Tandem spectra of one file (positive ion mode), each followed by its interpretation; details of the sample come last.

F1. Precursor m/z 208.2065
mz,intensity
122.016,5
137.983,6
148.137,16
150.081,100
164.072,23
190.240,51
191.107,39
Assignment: Tentative composition C14H26N+. Much of the strong signal is not assigned to this ion. RT = 29.6 min

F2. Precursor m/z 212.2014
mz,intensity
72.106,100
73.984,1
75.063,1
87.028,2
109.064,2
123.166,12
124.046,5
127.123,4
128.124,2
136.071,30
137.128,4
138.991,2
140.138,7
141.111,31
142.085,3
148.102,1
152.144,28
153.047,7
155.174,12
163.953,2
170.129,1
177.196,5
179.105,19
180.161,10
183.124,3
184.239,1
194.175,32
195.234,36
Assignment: Tentative composition C13H26NO+. Much of the strong signal is not assigned to this ion. RT = 29.6 min

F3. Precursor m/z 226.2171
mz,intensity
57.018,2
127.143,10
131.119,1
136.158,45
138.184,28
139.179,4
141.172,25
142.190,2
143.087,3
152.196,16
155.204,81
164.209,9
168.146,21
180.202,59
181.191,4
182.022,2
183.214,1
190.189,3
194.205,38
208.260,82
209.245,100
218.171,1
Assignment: Tentative composition C14H28NO+. A better scan would help confirm this. Much of the strong signal is not assigned to this ion. RT = 29.6 min

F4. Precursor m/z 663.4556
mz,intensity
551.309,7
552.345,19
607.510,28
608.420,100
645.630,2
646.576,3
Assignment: Composition C42H64O4P+; not identified further. A better scan would help confirm this. RT = 29.6 min

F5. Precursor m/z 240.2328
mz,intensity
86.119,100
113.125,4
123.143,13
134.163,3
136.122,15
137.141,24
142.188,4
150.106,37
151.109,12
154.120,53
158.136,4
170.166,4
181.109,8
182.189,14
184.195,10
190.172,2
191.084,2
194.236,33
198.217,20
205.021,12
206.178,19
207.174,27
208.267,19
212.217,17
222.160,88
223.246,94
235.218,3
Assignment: Composition C15H30NO+; not identified further. A better scan would help confirm this. Much of the strong signal is not assigned to this ion. RT = 29.7 min

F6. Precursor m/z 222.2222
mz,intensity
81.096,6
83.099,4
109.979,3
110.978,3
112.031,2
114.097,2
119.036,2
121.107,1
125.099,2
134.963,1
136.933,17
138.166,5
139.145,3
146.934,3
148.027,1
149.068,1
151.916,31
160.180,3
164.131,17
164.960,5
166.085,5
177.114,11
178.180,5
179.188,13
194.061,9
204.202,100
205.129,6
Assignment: Tentative composition C15H28N+. Much of the strong signal is not assigned to this ion. RT = 29.7 min

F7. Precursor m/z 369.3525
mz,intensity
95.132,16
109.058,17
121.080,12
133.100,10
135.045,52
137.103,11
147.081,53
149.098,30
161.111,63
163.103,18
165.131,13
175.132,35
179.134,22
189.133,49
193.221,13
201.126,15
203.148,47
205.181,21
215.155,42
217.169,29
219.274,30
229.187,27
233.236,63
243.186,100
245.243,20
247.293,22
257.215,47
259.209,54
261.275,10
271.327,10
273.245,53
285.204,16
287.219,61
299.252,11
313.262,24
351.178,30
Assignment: Composition C27H45+; not identified further. A better scan would help confirm this. Much of the strong signal is not assigned to this ion. RT = 29.7 min

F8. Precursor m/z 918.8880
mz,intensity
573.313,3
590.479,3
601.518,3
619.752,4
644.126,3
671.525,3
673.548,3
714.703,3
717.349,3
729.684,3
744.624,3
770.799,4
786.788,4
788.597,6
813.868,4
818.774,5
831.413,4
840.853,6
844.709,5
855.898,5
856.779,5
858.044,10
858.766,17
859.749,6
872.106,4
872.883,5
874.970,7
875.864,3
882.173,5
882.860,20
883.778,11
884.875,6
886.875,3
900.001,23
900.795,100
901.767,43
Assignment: Tentative composition C59H116NO5+. A better scan would help confirm this. RT = 29.8 min

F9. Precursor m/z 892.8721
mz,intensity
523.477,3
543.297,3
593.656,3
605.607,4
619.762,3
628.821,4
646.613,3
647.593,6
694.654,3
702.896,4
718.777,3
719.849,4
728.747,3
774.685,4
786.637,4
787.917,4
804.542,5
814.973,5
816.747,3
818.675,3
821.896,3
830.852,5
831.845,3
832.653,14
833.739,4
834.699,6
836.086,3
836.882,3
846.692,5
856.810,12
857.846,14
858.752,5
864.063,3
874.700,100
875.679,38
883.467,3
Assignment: Tentative composition C57H114NO5+. A better scan would help confirm this. RT = 29.8 min

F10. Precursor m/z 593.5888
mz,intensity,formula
95.086,29,C7H11+
97.065,4,C6H9O+
97.101,32,C7H13+
99.117,28,C7H15+
102.128,5,
107.086,4,C8H11+
109.102,37,C8H13+
111.081,3,C7H11O+
111.117,17,C8H15+
113.133,15,C8H17+
121.102,3,C9H13+
123.081,7,C8H11O+
123.117,26,C9H15+
125.097,3,C8H13O+
125.133,8,C9H17+
127.148,11,C9H19+
135.118,5,C10H15+
137.133,13,C10H17+
141.164,8,C10H21+
151.149,9,C11H19+
155.180,5,C11H23+
169.196,4,C12H25+
239.237,11,C16H31O+
255.123,3,
267.269,11,C18H35O+
285.281,4,C18H37O2+
297.280,5,C19H37O2+
325.311,9,C21H41O2+
353.344,5,C23H45O2+
425.154,3,
481.219,5,
537.286,6,
574.472,3,
574.559,3,
575.487,3,
593.588,100,precursor
Assignment: Tentative composition C39H77O3+. A better scan would help confirm this. RT = 29.9 min

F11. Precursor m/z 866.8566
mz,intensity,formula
462.677,3,
476.525,3,
503.442,3,
550.466,2,
565.519,7,
566.490,3,
579.682,3,
607.454,3,
648.500,2,
660.962,2,
680.543,3,
696.814,3,
713.711,3,
736.722,7,C47H94NO4+ loss of C8H18O
740.783,2,
765.776,2,
766.703,3,
767.685,2,
772.425,3,
778.656,7,
788.826,3,
806.252,4,
806.862,10,
807.720,10,
808.894,4,
809.759,3,
815.547,5,
820.987,6,
822.873,4,
830.787,13,
831.667,9,
832.531,3,
848.141,9,
848.849,100,C55H110NO4+ loss of H2O
849.757,34,
850.729,3,
Assignment: Tentatively the lipid Cer 55:0;O4 (C55H111NO5, [M+H]+). RT = 29.9 min

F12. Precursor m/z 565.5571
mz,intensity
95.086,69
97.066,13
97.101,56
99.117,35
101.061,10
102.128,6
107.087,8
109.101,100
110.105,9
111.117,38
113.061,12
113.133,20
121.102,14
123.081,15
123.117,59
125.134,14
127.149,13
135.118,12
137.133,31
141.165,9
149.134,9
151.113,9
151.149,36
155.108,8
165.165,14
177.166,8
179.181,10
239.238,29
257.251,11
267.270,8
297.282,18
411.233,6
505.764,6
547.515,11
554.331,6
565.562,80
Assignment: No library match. Tentative formulas, best first: C37H73O3+ (93% of fragment height). The first would be C37H72O3 as [M+H]+. Under C37H73O3+: peaks explained: 239.238 C16H31O+, 179.181 C13H23+, 165.165 C12H21+, 155.108 C9H15O2+, 151.149 C11H19+, 149.134 C11H17+, 141.165 C10H21+, 137.133 C10H17+, 135.118 C10H15+, 127.149 C9H19+, 125.134 C9H17+, 123.117 C9H15+, 123.081 C8H11O+, 121.102 C9H13+, 113.133 C8H17+, 113.061 C6H9O2+, 111.117 C8H15+, 109.101 C8H13+, 107.087 C8H11+, 101.061 C5H9O2+, 99.117 C7H15+, 97.101 C7H13+, 97.066 C6H9O+, 95.086 C7H11+. RT = 29.9 min

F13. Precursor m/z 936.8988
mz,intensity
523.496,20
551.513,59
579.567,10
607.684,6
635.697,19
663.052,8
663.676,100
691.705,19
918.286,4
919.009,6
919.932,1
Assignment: Tentative composition C59H118NO6+. RT = 30.0 min

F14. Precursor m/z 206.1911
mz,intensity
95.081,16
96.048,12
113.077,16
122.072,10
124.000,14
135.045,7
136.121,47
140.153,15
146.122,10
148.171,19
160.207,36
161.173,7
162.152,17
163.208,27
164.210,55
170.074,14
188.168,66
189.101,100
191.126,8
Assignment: Tentative composition C14H24N+. A better scan would help confirm this. Much of the strong signal is not assigned to this ion. RT = 30.0 min

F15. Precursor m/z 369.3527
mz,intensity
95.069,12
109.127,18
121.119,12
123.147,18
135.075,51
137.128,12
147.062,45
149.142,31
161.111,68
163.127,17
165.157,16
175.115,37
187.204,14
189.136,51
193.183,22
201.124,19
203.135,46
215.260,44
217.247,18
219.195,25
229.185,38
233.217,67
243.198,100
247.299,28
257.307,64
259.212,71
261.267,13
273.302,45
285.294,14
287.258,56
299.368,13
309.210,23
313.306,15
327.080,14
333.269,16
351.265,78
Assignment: Composition C27H45+; not identified further. A better scan would help confirm this. Much of the strong signal is not assigned to this ion. RT = 30.1 min

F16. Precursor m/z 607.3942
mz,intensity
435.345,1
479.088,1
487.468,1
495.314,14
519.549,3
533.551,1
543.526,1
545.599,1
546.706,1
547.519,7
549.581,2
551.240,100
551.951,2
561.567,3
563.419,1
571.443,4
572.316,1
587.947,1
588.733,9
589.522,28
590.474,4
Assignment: Tentative composition C38H56O4P+. A better scan would help confirm this. Much of the strong signal is not assigned to this ion. RT = 30.2 min

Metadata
Sample origin: Homo sapiens
Mass spectrometer: LTQ Orbitrap Velos
Material: cells
Time: 24 h
Treatment: mock infection
Strain: HEK293T-ACE2
Title: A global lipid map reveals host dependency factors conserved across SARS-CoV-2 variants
